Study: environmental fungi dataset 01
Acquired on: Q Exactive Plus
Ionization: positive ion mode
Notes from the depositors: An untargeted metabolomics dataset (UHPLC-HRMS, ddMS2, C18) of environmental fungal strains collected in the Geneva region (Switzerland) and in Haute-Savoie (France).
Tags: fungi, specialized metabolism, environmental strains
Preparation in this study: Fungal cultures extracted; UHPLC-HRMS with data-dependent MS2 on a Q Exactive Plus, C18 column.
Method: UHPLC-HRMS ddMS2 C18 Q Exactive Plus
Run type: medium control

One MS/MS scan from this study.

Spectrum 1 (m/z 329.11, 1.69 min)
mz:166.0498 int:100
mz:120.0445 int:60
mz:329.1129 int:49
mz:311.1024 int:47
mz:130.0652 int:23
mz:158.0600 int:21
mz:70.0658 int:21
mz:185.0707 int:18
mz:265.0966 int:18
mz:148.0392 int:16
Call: No formula scored well. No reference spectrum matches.
